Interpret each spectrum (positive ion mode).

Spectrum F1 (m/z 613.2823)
462.2664:100 126.0218:70[C2H8NO3S+] 480.2770:56 498.2875:40 337.2517:37 209.1322:23 319.2413:20 516.2984:19[C26H46NO7S+ (H3NO3S lost)] 227.1426:17[C16H19O+] 159.1167:14[C12H15+] 208.0635:13[C7H14NO4S+] 199.1479:12[C15H19+] 213.1632:11[C16H21+] 157.1010:11[C12H13+] 105.0698:11[C8H9+] 145.1010:10[C11H13+] 107.0854:10[C8H11+] 227.1784:9[C17H23+]
[M+NH4]+ of C26H45NO10S2; a weak lead is 3-Sulfocholyltaurine, CC(CCC(=O)NCCS(=O)(=O)O)C1CCC2C3C(O)CC4CC(OS(=O)(=O)O)CCC4(C)C3CC(O)C12C or something close to it. Likely class: Steroids and steroid derivatives. RT 5.9 min.
Chance of each structure for C26H45NO10S2 [M+NH4]+: 3-Sulfocholyltaurine, CC(CCC(=O)NCCS(=O)(=O)O)C1CCC2C3C(O)CC4CC(OS(=O)(=O)O)CCC4(C)C3CC(O)C12C: 26%; CC(CCC(=O)NCCS(=O)(=O)O)C1CCC2C3C(OS(=O)(=O)O)CC4CC(O)CCC4(C)C3CC(O)C12C: 16%; not listed: 58%

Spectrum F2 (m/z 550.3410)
381.3147:100 399.3254:100 417.3354:77 159.1165:32[C12H15+] 95.0855:30[C7H11+] 145.1008:30[C11H13+] 109.1011:29[C8H13+] 81.0698:29[C6H9+] 119.0856:23[C9H11+] 121.1011:22[C9H13+] 107.0855:21[C8H11+] 105.0699:20[C8H9+] 133.1009:18[C10H13+] 171.1169:17[C13H15+] 67.0542:17[C5H7+] 69.0700:17[C5H9+] 93.0699:16[C7H9+] 147.1165:16[C11H15+]
The ion is C27H52NO8S+. Likely class: Steroids and steroid derivatives. RT 5.9 min.

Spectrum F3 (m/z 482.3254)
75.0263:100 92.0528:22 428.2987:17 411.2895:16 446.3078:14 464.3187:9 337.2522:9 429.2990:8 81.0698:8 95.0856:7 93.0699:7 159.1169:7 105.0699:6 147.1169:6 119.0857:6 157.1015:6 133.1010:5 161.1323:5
Low-mass fragments fit 161.1323 C12H17+, 159.1169 C12H15+, 157.1015 C12H13+, 147.1169 C11H15+, 133.1010 C10H13+, 119.0857 C9H11+, 105.0699 C8H9+, 95.0856 C7H11+, 93.0699 C7H9+, 81.0698 C6H9+. No formula scored well. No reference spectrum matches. RT 5.9 min.

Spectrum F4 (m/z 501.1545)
165.0182:100[C8H5O4+] 301.0702:83[C16H13O6+] 107.0490:60[C7H7O+] 213.0906:54[C14H13O2+] 139.0394:32[C7H7O3+] 183.0288:32[C8H7O5+] 179.0339:18[C9H7O4+] 395.1109:14[C22H19O7+] 119.0490:14[C8H7O+] 181.0127:12[C8H5O5+] 79.0541:11[C6H7+] 91.0542:10[C7H7+] 123.0441:10[C7H7O2+] 121.1013:9[C9H13+] 289.0705:9[C15H13O6+] 93.0698:9[C7H9+] 107.0854:9[C8H11+] 59.0495:9[C3H7O+]
C29H25O8+; most likely C29H24O8 as [M+H]+. No structure assigned. This scan alone may not settle the call. RT 5.9 min.
Chance of each structure for C29H24O8 [M+H]+: gericudranin D, O=C1c2c(O)c(Cc3ccc(O)cc3)c(O)c(Cc3ccc(O)cc3)c2OC(c2ccc(O)cc2)C1O: 11%; not listed: 89%

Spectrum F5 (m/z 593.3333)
344.1722:100[C19H24N2O4+•] 593.3324:76[C33H45N4O6+ (precursor)] 343.1645:49[C19H23N2O4+] 285.1590:35[C17H21N2O2+] 211.1233:14[C14H15N2+] 136.0758:13[C8H10NO+] 468.2477:12[C26H34N3O5+] 225.1390:11[C15H17N2+] 164.0706:10[C9H10NO2+] 271.1431:9[C16H19N2O2+] 212.1301:9 469.2568:9 180.1019:9[C10H14NO2+] 270.1354:7 55.0544:6[C4H7+] 283.1441:5[C17H19N2O2+]
C33H45N4O6+; most likely C33H44N4O6 as [M+H]+. No structure assigned. Likely class: Tetrapyrroles and derivatives. RT 5.9 min.
Chance of each structure for C33H44N4O6 [M+H]+: CCC1=C(C)C(CC2=NC(=Cc3[nH]c(CC4NC(=O)C(C)C4CC)c(C)c3CCC(=O)O)C(CCC(=O)O)=C2C)NC1=O (in silico): 17%; not listed: 83%

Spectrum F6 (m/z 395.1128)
107.0491:100[C7H7O+] 301.1060:40 195.0652:25[C10H11O4+] 165.0182:11[C8H5O4+] 153.0546:9[C8H9O3+] 177.0546:7[C10H9O3+] 271.1200:7 301.0706:6[C16H13O6+ (C6H6O lost)] 272.1281:5
C22H19O7+; most likely C22H18O7 as [M+H]+. No structure assigned. RT 6.0 min.
Chance of each structure for C22H18O7 [M+H]+: O=C1CC(c2ccc(O)c(O)c2)Oc2cc(O)c(Cc3ccccc3O)c(O)c21: 10%; Gericudranin E, O=C1c2c(cc(O)c(Cc3ccc(O)cc3)c2O)OC(c2ccc(O)cc2)C1O: 9%; O=C1c2c(O)cc(O)c(Cc3ccc(O)cc3)c2OC(c2ccc(O)cc2)C1O: 4%; not listed: 77%

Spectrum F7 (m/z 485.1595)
165.0181:100[C8H5O4+] 285.0753:56[C16H13O5+] 183.0287:34[C8H7O5+] 107.0491:18[C7H7O+] 213.0907:13[C14H13O2+] 273.0751:12[C15H13O5+] 379.1170:12[C22H19O6+] 485.1609:12[C29H25O7+ (precursor)] 147.0436:10[C9H7O2+] 121.0648:6[C8H9O+] 153.0173:6[C7H5O4+] 141.0179:5[C6H5O4+] 365.1002:5[C21H17O6+] 55.0180:5[C3H3O+] 191.0338:4[C10H7O4+]
Tentative composition C29H25O7+. RT 6.0 min.

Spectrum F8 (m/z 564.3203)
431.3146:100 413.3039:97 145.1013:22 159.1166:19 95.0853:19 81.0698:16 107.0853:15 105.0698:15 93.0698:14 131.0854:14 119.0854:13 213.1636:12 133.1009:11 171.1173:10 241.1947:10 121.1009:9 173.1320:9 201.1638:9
C27H50NO9S+; most likely C27H46O9S as [M+NH4]+. No structure assigned. RT 6.0 min.

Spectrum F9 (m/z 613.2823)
462.2665:100 126.0219:72[C2H8NO3S+] 480.2772:57 498.2874:44 337.2520:33 209.1324:23 319.2417:20 516.2986:18[C26H46NO7S+ (H3NO3S lost)] 227.1430:15[C16H19O+] 159.1167:14[C12H15+] 199.1480:13[C15H19+] 208.0635:13[C7H14NO4S+] 213.1634:12[C16H21+] 157.1011:12[C12H13+] 119.0854:11[C9H11+] 185.1321:11[C14H17+] 145.1009:11[C11H13+] 107.0854:10[C8H11+]
[M+NH4]+ of C26H45NO10S2; a weak lead is 3-Sulfocholyltaurine, CC(CCC(=O)NCCS(=O)(=O)O)C1CCC2C3C(O)CC4CC(OS(=O)(=O)O)CCC4(C)C3CC(O)C12C or something close to it. Likely class: Steroids and steroid derivatives. RT 6.0 min.
Chance of each structure for C26H45NO10S2 [M+NH4]+: 3-Sulfocholyltaurine, CC(CCC(=O)NCCS(=O)(=O)O)C1CCC2C3C(O)CC4CC(OS(=O)(=O)O)CCC4(C)C3CC(O)C12C: 26%; CC(CCC(=O)NCCS(=O)(=O)O)C1CCC2C3C(OS(=O)(=O)O)CC4CC(O)CCC4(C)C3CC(O)C12C: 16%; not listed: 58%

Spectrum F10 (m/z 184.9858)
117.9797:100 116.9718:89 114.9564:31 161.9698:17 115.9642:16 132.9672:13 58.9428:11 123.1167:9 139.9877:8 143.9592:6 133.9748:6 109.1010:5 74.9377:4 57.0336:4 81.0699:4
Reads as inorganic or metal-containing ion. RT 6.0 min.

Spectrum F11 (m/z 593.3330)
344.1719:100[C19H24N2O4+•] 593.3319:93[C33H45N4O6+ (precursor)] 343.1647:49[C19H23N2O4+] 285.1598:35[C17H21N2O2+] 136.0759:14[C8H10NO+] 211.1229:12[C14H15N2+] 164.0702:12[C9H10NO2+] 271.1438:11[C16H19N2O2+] 180.1020:10[C10H14NO2+] 468.2473:10[C26H34N3O5+] 212.1307:10 469.2540:10 225.1387:9[C15H17N2+] 270.1362:6 283.1434:5[C17H19N2O2+] 345.1725:4
C33H45N4O6+; most likely C33H44N4O6 as [M+H]+. No structure assigned. RT 6.0 min.
Chance of each structure for C33H44N4O6 [M+H]+: CCC1=C(C)C(CC2=NC(=Cc3[nH]c(CC4NC(=O)C(C)C4CC)c(C)c3CCC(=O)O)C(CCC(=O)O)=C2C)NC1=O (in silico): 17%; not listed: 83%

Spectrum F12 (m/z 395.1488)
107.0491:100[C7H7O+] 301.1066:28[C17H17O5+ (C6H6O lost)] 195.0652:20[C10H11O4+] 177.0546:8[C10H9O3+] 271.1199:7 153.0545:7[C8H9O3+]
Tentatively COc1cc(O)c(Cc2ccccc2O)c(O)c1C(=O)CCc1ccc(O)cc1 (C23H22O6, [M+H]+). Likely class: Diarylheptanoids. RT 6.0 min.
Chance of each structure for C23H22O6 [M+H]+: COc1cc(O)c(Cc2ccccc2O)c(O)c1C(=O)CCc1ccc(O)cc1: 58%; not listed: 42%

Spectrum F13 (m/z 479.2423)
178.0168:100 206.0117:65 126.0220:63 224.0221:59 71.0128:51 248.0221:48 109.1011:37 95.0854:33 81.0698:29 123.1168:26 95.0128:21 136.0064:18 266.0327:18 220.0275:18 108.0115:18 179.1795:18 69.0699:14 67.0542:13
Low-mass fragments fit 123.1168 C9H15+, 109.1011 C8H13+, 95.0854 C7H11+, 95.0128 C5H3O2+, 81.0698 C6H9+, 71.0128 C3H3O2+, 69.0699 C5H9+, 67.0542 C5H7+. Ranked ion formulas (unconfirmed): C21H39N2O8S+, score 0.33. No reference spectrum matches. RT 6.0 min.

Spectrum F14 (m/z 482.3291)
75.0263:100[C3H7S+] 92.0528:25[C3H10NS+] 446.3074:18[C27H44NO2S+ (2 H2O lost)] 464.3205:10[C27H46NO3S+ (H2O lost)] 95.0855:9[C7H11+] 428.2967:7[C27H42NOS+ (3 H2O lost)] 81.0698:7[C6H9+] 93.0697:6[C7H9+] 434.3257:5[C26H44NO4+ (CH4S lost)] 67.0542:5[C5H7+] 159.1167:5[C12H15+] 145.1013:5[C11H13+] 363.0493:5 126.0218:5[C2H8NO3S+] 105.0699:4[C8H9+] 429.3001:4
[M+H]+ of C27H47NO4S; a weak lead is CSCCNC(=O)CCC(C)C1CCC2C3C(O)C(O)C4CC(O)CCC4(C)C3CCC12C or something close to it. Likely class: Steroids and steroid derivatives. RT 6.0 min.
Chance of each structure for C27H47NO4S [M+H]+: CSCCNC(=O)CCC(C)C1CCC2C3C(O)C(O)C4CC(O)CCC4(C)C3CCC12C: 41%; CSCCNC(=O)CCC(C)C1CCC2C3C(O)CC4CC(O)CCC4(C)C3CC(O)C12C: 23%; not listed: 36%

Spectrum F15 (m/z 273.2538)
228.1958:100[C13H26NO2+ (C2H7N lost)] 95.0856:29[C7H11+] 193.1587:24 175.1482:23 109.1015:22[C8H13+] 211.1692:15 83.0855:15[C6H11+] 81.0699:13[C6H9+] 67.0543:12[C5H7+] 119.0852:8[C9H11+] 69.0700:7[C5H9+] 79.0541:7[C6H7+] 97.1012:7[C7H13+] 93.0700:5[C7H9+] 185.8900:5 61.9546:4 55.0544:4[C4H7+]
Tentative composition C15H33N2O2+. This scan alone may not settle the call. RT 6.0 min.

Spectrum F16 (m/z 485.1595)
165.0182:100[C8H5O4+] 285.0754:57[C16H13O5+] 183.0287:37[C8H7O5+] 107.0492:19[C7H7O+] 485.1626:15[C29H25O7+ (precursor)] 213.0911:13[C14H13O2+] 379.1186:13[C22H19O6+] 121.0648:10[C8H9O+] 273.0762:9[C15H13O5+] 153.0182:8[C7H5O4+] 147.0437:7[C9H7O2+] 141.0180:6[C6H5O4+] 365.1020:6[C21H17O6+] 162.1122:4 91.0542:4[C7H7+]
Tentative composition C29H25O7+. RT 6.0 min.

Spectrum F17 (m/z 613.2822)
462.2664:100 126.0219:82[C2H8NO3S+] 480.2768:62 498.2880:46 337.2521:37 209.1323:25 319.2416:24 516.2986:20[C26H46NO7S+ (H3NO3S lost)] 208.0634:17[C7H14NO4S+] 227.1430:16[C16H19O+] 159.1167:15[C12H15+] 157.1011:14[C12H13+] 199.1478:14[C15H19+] 213.1636:13[C16H21+] 171.1166:11[C13H15+] 107.0854:11[C8H11+] 145.1011:11[C11H13+] 105.0698:11[C8H9+]
[M+NH4]+ of C26H45NO10S2; a weak lead is 3-Sulfocholyltaurine, CC(CCC(=O)NCCS(=O)(=O)O)C1CCC2C3C(O)CC4CC(OS(=O)(=O)O)CCC4(C)C3CC(O)C12C or something close to it. Likely class: Steroids and steroid derivatives. RT 6.0 min.
Chance of each structure for C26H45NO10S2 [M+NH4]+: 3-Sulfocholyltaurine, CC(CCC(=O)NCCS(=O)(=O)O)C1CCC2C3C(O)CC4CC(OS(=O)(=O)O)CCC4(C)C3CC(O)C12C: 26%; CC(CCC(=O)NCCS(=O)(=O)O)C1CCC2C3C(OS(=O)(=O)O)CC4CC(O)CCC4(C)C3CC(O)C12C: 16%; not listed: 58%

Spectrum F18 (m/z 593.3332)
344.1719:100[C19H24N2O4+•] 593.3325:84[C33H45N4O6+ (precursor)] 343.1646:54[C19H23N2O4+] 285.1591:28[C17H21N2O2+] 180.1020:17[C10H14NO2+] 164.0708:14[C9H10NO2+] 468.2490:12[C26H34N3O5+] 211.1230:12[C14H15N2+] 136.0754:11[C8H10NO+] 212.1305:11[C14H16N2+•] 225.1374:9[C15H17N2+] 271.1433:8[C16H19N2O2+] 469.2569:6 270.1364:5 283.1451:5[C17H19N2O2+]
C33H45N4O6+; most likely C33H44N4O6 as [M+H]+. No structure assigned. Likely class: Tetrapyrroles and derivatives. RT 6.1 min.
Chance of each structure for C33H44N4O6 [M+H]+: CCC1=C(C)C(CC2=NC(=Cc3[nH]c(CC4NC(=O)C(C)C4CC)c(C)c3CCC(=O)O)C(CCC(=O)O)=C2C)NC1=O (in silico): 17%; not listed: 83%

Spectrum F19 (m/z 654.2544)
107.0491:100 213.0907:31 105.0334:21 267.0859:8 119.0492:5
Low-mass fragments fit 107.0491 C7H7O+. Ranked ion formulas (unconfirmed): C34H40NO12+, score 0.50. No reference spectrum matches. RT 6.1 min.

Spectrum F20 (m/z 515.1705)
107.0491:100[C7H7O+] 191.0338:47[C10H7O4+] 421.1277:46[C24H21O7+ (C6H6O lost)] 327.0859:25[C18H15O6+] 375.1221:24[C23H19O5+] 281.0807:14[C17H13O4+] 165.0546:14[C9H9O3+] 209.0444:13[C10H9O5+] 315.0858:9[C17H15O6+] 403.1178:9[C24H19O6+] 179.0338:8[C9H7O4+] 123.0440:8[C7H7O2+] 285.0754:7[C16H13O5+] 269.0805:6[C16H13O4+] 121.0647:5[C8H9O+] 253.0854:5[C16H13O3+] 121.0286:4[C7H5O2+] 95.0490:4[C6H7O+]
C30H27O8+; most likely C30H26O8 as [M+H]+. No structure assigned. RT 6.1 min.

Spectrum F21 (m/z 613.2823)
462.2664:100 126.0219:67[C2H8NO3S+] 480.2769:57 498.2875:39 337.2517:32 209.1321:24 319.2416:18 516.2979:18[C26H46NO7S+ (H3NO3S lost)] 227.1429:15[C16H19O+] 208.0637:13[C7H14NO4S+] 159.1166:12[C12H15+] 199.1481:12[C15H19+] 105.0698:11[C8H9+] 95.0856:10[C7H11+] 145.1011:10[C11H13+] 107.0855:10[C8H11+] 157.1011:10[C12H13+] 213.1634:9[C16H21+]
[M+NH4]+ of C26H45NO10S2; a weak lead is 3-Sulfocholyltaurine, CC(CCC(=O)NCCS(=O)(=O)O)C1CCC2C3C(O)CC4CC(OS(=O)(=O)O)CCC4(C)C3CC(O)C12C or something close to it. Likely class: Steroids and steroid derivatives. RT 6.1 min.
Chance of each structure for C26H45NO10S2 [M+NH4]+: 3-Sulfocholyltaurine, CC(CCC(=O)NCCS(=O)(=O)O)C1CCC2C3C(O)CC4CC(OS(=O)(=O)O)CCC4(C)C3CC(O)C12C: 26%; CC(CCC(=O)NCCS(=O)(=O)O)C1CCC2C3C(OS(=O)(=O)O)CC4CC(O)CCC4(C)C3CC(O)C12C: 16%; not listed: 58%

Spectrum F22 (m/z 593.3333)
180.1017:100[C10H14NO2+] 303.1700:55[C17H23N2O3+] 124.0756:20[C7H10NO+] 344.1718:15[C19H24N2O4+•] 343.1646:10[C19H23N2O4+] 593.3318:10[C33H45N4O6+ (precursor)] 468.2485:9[C26H34N3O5+] 138.0912:7[C8H12NO+] 136.0757:6[C8H10NO+] 164.0705:6[C9H10NO2+] 285.1597:5[C17H21N2O2+] 120.0808:4[C8H10N+]
Likely Urobilinogen, CCC1=C(C)C(Cc2[nH]c(Cc3[nH]c(CC4NC(=O)C(C)=C4CC)c(C)c3CCC(=O)O)c(CCC(=O)O)c2C)NC1=O (C33H44N4O6, [M+H]+). Likely class: Tetrapyrroles and derivatives. RT 6.1 min.
Chance of each structure for C33H44N4O6 [M+H]+: Urobilinogen, CCC1=C(C)C(Cc2[nH]c(Cc3[nH]c(CC4NC(=O)C(C)=C4CC)c(C)c3CCC(=O)O)c(CCC(=O)O)c2C)NC1=O: 71%; CCC1=C(C)C(Cc2[nH]c(Cc3[nH]c(CC4NC(=O)C(CC)=C4C)c(C)c3CCC(=O)O)c(CCC(=O)O)c2C)NC1=O: 6%; not listed: 23%

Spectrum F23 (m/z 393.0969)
299.0550:100[C16H11O6+ (C6H6O lost)] 179.0338:80[C9H7O4+] 299.0910:36 287.0550:19[C15H11O6+] 393.0965:15[C22H17O7+ (precursor)] 107.0491:12[C7H7O+] 121.0284:10[C7H5O2+] 69.0335:6[C4H5O+]
C22H17O7+; most likely C22H16O7 as [M+H]+. No structure assigned. RT 6.1 min.

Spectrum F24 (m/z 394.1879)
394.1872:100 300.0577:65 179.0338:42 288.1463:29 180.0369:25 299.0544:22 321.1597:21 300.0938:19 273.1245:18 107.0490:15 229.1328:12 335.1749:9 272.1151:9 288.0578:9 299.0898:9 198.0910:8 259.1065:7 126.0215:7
Low-mass fragments fit 107.0490 C7H7O+. No formula scored well. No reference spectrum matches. RT 6.1 min.

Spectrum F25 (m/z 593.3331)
180.1017:100[C10H14NO2+] 303.1699:55[C17H23N2O3+] 124.0756:21[C7H10NO+] 344.1719:9 468.2483:8[C26H34N3O5+] 343.1643:7[C19H23N2O4+] 138.0913:6[C8H12NO+] 593.3310:6[C33H45N4O6+ (precursor)] 136.0755:5[C8H10NO+] 164.0703:5[C9H10NO2+]
Likely Urobilinogen, CCC1=C(C)C(Cc2[nH]c(Cc3[nH]c(CC4NC(=O)C(C)=C4CC)c(C)c3CCC(=O)O)c(CCC(=O)O)c2C)NC1=O (C33H44N4O6, [M+H]+). RT 6.2 min.
Chance of each structure for C33H44N4O6 [M+H]+: Urobilinogen, CCC1=C(C)C(Cc2[nH]c(Cc3[nH]c(CC4NC(=O)C(C)=C4CC)c(C)c3CCC(=O)O)c(CCC(=O)O)c2C)NC1=O: 71%; CCC1=C(C)C(Cc2[nH]c(Cc3[nH]c(CC4NC(=O)C(CC)=C4C)c(C)c3CCC(=O)O)c(CCC(=O)O)c2C)NC1=O: 6%; not listed: 23%

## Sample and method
Source: Mus musculus
Mass spectrometer: Q Exactive
Dataset: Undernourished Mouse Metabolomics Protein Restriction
